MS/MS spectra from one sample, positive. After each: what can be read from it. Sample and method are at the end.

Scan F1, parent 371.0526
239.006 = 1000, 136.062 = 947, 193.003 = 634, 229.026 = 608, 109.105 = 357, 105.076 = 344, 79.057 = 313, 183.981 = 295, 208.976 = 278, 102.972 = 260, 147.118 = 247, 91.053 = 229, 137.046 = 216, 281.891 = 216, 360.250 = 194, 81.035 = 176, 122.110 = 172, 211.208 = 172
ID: Fragments with one fitting formula: 81.035 C5H5O+. Formula candidates: C14H15N2O8S+ (73% of fragment height). Elutes at 0.7 min.

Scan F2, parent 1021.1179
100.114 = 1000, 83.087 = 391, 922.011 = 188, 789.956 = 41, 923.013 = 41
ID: Fragments with one fitting formula: 100.114 C6H14N+, 83.087 C6H11+. Elutes at 0.9 min.

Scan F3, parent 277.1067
85.030 = 1000 = C4H5O2+, 275.111 = 114, 149.025 = 103 = C8H5O3+, 144.102 = 74, 105.072 = 70 = C8H9+, 217.106 = 70, 95.050 = 68 = C6H7O+, 81.070 = 65 = C6H9+, 84.085 = 58, 95.087 = 52 = C7H11+, 107.038 = 52, 121.087 = 50, 172.103 = 49, 154.057 = 48, 86.101 = 47, 138.026 = 47, 141.060 = 44, 163.122 = 44
ID: Ion formula probably C15H17O5+. Elutes at 2.3 min.

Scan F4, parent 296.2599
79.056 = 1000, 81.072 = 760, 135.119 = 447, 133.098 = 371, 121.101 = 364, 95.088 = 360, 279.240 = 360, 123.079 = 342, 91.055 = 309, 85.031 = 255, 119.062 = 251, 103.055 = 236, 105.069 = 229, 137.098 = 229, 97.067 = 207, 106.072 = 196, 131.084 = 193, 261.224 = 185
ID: Ion C18H34NO2+, likely [M+H]+ of C18H33NO2; structure open. Much of the strong signal is not assigned to this ion. Elutes at 2.7 min.

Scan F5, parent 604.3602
184.075 = 1000, 125.001 = 374, 86.098 = 366 = C5H12N+, 463.344 = 139 = C28H47O5+, 109.067 = 101 = C7H9O+, 341.304 = 87 = C21H41O3+, 98.986 = 67 = H4O4P+, 79.057 = 59, 81.072 = 52, 185.078 = 51, 604.358 = 49 = C30H55NO9P+ precursor, 85.030 = 47
ID: Ion formula probably C30H55NO9P+. Elutes at 3.3 min.

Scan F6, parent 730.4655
184.075 = 1000, 86.098 = 289 = C5H12N+, 125.003 = 186, 185.079 = 74
ID: Ion C38H69NO10P+, likely [M+H]+ of C38H68NO10P; structure open. Elutes at 3.7 min.

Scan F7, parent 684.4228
184.075 = 1000, 86.098 = 293 = C5H12N+, 125.001 = 274, 185.077 = 55
ID: Ion formula probably C34H64NNaO9P+. Another ion of the same compound would help confirm this. Elutes at 3.8 min.

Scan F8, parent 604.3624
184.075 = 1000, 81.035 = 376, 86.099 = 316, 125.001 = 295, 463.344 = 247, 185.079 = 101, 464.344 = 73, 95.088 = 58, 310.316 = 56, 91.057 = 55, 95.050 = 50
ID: Mass differences fit C2H8NO4P to 463.344. Fragments with one fitting formula: 81.035 C5H5O+. Elutes at 3.8 min.

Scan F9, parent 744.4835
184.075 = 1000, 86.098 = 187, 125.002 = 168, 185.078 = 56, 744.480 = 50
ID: Probably PS 33:3, C39H70NO10P, as [M+H]+. Elutes at 3.9 min.

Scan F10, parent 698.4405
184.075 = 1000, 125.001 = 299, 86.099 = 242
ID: Formula candidates: C37H65NO9P+ (75% of fragment height). Elutes at 4.0 min.

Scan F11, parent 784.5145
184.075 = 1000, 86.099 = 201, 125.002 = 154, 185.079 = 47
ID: Tentatively the lipid PC 34:5;O2 (C42H74NO10P, [M+H]+). A better scan would help confirm this. Elutes at 4.2 min.

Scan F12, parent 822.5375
184.075 = 1000, 86.098 = 194 = C5H12N+, 125.002 = 142, 185.078 = 55
ID: Ion formula probably C45H77NO10P+. Elutes at 4.4 min.

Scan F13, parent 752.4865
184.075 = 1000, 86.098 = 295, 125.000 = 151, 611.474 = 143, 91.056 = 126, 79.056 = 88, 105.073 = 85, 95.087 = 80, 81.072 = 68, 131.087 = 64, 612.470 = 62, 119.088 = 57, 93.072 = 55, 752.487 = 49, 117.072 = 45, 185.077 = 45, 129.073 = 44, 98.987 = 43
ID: Mass differences fit C2H8NO4P to 611.474. Fragments with one fitting formula: 95.087 C7H11+, 93.072 C7H9+, 86.098 C5H12N+. Elutes at 4.5 min.

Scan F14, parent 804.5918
184.075 = 1000, 86.099 = 230, 125.002 = 149, 385.274 = 60, 93.071 = 49 = C7H9+
ID: Ion formula probably C47H83NO7P+. Elutes at 8.6 min.

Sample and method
Organism or sample type: Mus musculus
Mass spectrometer: maXis
Preparation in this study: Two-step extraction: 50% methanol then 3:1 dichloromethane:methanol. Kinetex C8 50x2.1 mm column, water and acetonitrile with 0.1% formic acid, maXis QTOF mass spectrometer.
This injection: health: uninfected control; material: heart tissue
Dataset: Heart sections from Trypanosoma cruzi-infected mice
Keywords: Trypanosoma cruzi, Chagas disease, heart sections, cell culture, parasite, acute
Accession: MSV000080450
